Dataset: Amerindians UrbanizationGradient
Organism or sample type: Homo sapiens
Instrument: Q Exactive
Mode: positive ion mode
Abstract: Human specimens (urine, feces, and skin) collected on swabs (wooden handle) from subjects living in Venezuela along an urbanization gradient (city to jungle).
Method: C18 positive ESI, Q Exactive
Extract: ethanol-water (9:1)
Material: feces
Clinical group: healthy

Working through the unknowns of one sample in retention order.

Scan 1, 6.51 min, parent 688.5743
60.0449 <159>(C2H6NO+)  81.0701 <105>(C6H9+)  95.0856 <129>(C7H11+)  242.2478 <198>(C15H32NO+)  266.2839 <158>(C18H36N+)  270.2788 <140>(C17H36NO+)  284.2942 <271>(C18H38NO+)  508.5086 <999>(C33H66NO2+)  509.5129 <120>  526.5194 <301>(C33H68NO3+)
Tentatively the lipid HexCer 33:0;O2 (C39H77NO8, [M+H]+).

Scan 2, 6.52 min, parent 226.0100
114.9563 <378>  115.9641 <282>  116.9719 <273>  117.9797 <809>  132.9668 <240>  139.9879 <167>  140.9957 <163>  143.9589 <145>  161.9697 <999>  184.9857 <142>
Reads as inorganic or metal-containing ion.

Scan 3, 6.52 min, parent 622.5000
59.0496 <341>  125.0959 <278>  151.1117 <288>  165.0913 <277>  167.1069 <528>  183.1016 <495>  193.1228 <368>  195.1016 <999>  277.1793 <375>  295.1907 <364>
Low-mass fragments fit 59.0496 C3H7O+. Tentative formulas, best first: C37H68NO6+ (100% of fragment height).

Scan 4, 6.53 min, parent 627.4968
57.0340 <532>(C3H5O+)  59.0496 <786>(C3H7O+)  81.0701 <389>(C6H9+)  97.1012 <410>(C7H13+)  106.0499 <730>(C3H8NO3+)  145.0607 <999>(C5H9N2O3+)  223.2064 <424>(C15H27O+)  237.2209 <751>(C16H29O+)  289.1318 <364>  294.2425 <448>(C18H32NO2+)
Tentative composition C35H67N2O7+. This scan alone may not settle the call.

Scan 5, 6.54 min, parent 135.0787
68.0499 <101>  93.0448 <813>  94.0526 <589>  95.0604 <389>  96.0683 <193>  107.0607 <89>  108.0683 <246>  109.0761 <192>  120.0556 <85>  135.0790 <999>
Losses from the precursor: HCN to 108.0683. Low-mass fragments fit 95.0604 C5H7N2+, 68.0499 C4H6N+.

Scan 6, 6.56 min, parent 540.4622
81.0701 <398>(C6H9+)  85.0649 <351>(C5H9O+)  99.0441 <999>(C5H7O2+)  101.0597 <499>(C5H9O2+)  113.0596 <315>(C6H9O2+)  133.1012 <578>(C10H13+)  175.1118 <648>(C12H15O+)  193.1224 <869>(C12H17O2+)  211.1328 <889>(C12H19O3+)  264.2686 <643>(C18H34N+)
Tentative composition C32H62NO5+.

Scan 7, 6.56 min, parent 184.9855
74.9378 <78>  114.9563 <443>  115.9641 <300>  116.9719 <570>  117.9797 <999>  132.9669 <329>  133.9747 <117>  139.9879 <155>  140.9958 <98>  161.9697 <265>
Reads as inorganic or metal-containing ion.

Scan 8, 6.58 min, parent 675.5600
59.0496 <140>(C3H7O+)  81.0700 <177>(C6H9+)  95.0854 <179>(C7H11+)  109.1012 <155>(C8H13+)  121.1012 <137>  135.1168 <157>(C10H15+)  149.1329 <173>(C11H17+)  215.1801 <147>(C16H23+)  339.2684 <175>(C24H35O+)  357.2788 <999>(C24H37O2+)
Tentative composition C42H75O6+.
